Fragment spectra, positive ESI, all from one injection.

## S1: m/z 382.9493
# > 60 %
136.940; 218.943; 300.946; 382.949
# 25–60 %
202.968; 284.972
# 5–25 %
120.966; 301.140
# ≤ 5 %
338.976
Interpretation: Likely inorganic or metal-containing ion. RT 28 s.

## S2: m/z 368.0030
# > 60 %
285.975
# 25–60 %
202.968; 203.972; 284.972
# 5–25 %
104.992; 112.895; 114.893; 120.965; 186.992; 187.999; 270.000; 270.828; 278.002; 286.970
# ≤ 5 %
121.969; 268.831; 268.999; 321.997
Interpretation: Likely inorganic or metal-containing ion. RT 23 s.

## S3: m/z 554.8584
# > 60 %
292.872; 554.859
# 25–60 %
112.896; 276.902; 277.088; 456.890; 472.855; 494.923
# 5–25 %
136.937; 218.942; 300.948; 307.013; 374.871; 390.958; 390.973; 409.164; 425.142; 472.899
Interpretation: Likely inorganic or metal-containing ion. RT 29 s.

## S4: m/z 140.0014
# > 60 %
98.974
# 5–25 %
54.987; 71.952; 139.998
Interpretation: Likely inorganic or metal-containing ion. RT 6 s.

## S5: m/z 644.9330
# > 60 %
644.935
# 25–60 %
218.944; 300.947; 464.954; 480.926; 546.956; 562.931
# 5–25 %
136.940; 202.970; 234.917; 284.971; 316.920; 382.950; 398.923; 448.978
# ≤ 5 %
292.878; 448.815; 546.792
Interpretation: Likely inorganic or metal-containing ion. RT 27 s.

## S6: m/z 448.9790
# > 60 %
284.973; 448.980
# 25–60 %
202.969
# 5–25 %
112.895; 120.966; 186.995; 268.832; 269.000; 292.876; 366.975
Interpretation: Likely inorganic or metal-containing ion. RT 25 s.

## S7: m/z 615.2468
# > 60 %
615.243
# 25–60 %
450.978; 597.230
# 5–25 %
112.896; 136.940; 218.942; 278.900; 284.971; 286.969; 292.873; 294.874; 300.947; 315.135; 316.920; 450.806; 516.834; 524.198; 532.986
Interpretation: Tentative composition C33H35N4O8+. This scan alone may not settle the call. RT 24 s.

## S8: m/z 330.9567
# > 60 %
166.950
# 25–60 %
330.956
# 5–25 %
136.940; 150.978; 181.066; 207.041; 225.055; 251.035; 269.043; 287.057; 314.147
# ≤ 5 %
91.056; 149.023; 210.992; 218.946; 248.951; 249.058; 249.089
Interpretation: Likely inorganic or metal-containing ion. This scan alone may not settle the call. RT 27 s.

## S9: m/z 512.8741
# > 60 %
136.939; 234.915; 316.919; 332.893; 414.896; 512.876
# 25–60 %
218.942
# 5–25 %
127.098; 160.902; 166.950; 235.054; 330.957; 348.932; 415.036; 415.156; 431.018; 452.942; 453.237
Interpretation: Likely inorganic or metal-containing ion. RT 28 s.

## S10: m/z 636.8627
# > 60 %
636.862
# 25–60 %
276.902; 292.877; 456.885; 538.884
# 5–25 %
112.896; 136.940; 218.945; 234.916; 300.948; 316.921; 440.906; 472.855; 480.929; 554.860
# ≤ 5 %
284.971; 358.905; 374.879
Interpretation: Likely inorganic or metal-containing ion. RT 26 s.

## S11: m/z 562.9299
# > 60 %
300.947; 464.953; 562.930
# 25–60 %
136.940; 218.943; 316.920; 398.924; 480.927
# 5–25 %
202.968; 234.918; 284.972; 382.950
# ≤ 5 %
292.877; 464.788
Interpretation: Likely inorganic or metal-containing ion. RT 26 s.

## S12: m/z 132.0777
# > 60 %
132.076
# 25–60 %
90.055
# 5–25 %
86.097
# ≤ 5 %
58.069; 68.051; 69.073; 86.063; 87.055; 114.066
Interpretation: Low-mass fragments fit 114.066 C4H8N3O+, 90.055 C3H8NO2+, 87.055 C3H7N2O+. Formula: undetermined. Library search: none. RT 22 s.

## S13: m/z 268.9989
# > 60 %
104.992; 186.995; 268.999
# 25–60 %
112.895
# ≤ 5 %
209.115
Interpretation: Probably not a sample metabolite as such: salt cluster ion, C6H9O6Na4+. RT 25 s.

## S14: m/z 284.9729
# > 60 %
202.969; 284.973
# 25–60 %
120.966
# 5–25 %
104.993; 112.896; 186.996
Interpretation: Likely inorganic or metal-containing ion. RT 25 s.

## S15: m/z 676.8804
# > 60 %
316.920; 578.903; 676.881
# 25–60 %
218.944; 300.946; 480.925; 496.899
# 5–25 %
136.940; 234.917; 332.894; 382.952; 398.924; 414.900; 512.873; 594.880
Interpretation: Likely inorganic or metal-containing ion. RT 27 s.

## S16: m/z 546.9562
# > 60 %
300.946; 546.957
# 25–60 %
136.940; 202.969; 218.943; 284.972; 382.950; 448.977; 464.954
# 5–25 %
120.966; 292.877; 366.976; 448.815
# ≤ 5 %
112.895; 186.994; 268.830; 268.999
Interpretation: Likely inorganic or metal-containing ion. RT 26 s.

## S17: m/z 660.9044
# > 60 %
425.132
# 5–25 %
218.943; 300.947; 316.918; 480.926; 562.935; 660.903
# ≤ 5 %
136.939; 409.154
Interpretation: Likely inorganic or metal-containing ion. RT 29 s.

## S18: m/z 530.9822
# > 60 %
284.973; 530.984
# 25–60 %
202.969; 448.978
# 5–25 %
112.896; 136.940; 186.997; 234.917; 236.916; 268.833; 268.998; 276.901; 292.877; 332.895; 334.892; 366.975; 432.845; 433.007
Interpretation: Likely inorganic or metal-containing ion. RT 25 s.

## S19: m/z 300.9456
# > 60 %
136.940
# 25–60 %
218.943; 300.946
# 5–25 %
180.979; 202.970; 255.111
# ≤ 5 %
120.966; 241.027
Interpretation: Likely inorganic or metal-containing ion. RT 30 s.

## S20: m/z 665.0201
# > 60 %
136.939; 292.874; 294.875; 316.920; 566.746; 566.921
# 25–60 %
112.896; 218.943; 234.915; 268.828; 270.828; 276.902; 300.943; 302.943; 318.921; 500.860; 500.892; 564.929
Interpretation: Likely inorganic or metal-containing ion. RT 24 s.

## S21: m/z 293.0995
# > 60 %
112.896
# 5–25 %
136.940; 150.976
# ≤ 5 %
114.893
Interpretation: Likely inorganic or metal-containing ion. RT 23 s.

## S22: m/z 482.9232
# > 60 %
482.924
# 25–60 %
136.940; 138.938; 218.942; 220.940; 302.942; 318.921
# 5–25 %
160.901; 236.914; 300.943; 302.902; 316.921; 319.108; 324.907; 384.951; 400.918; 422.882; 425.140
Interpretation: Likely inorganic or metal-containing ion. RT 28 s.

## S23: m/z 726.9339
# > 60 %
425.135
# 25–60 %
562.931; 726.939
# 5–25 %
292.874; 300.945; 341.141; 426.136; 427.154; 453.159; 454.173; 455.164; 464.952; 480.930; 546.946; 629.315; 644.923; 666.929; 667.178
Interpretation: Probably not a sample metabolite as such: salt cluster ion, C14H24O18PNa6K2+. This scan alone may not settle the call. RT 29 s.

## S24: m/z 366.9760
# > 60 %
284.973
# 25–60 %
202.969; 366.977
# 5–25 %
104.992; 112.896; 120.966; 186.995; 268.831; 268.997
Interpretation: Likely inorganic or metal-containing ion. RT 25 s.

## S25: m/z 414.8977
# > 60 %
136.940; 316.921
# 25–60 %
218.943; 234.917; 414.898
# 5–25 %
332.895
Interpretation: Likely inorganic or metal-containing ion. RT 25 s.

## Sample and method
Run details: method: QTOF positive mode; run type: pooled QC
Study: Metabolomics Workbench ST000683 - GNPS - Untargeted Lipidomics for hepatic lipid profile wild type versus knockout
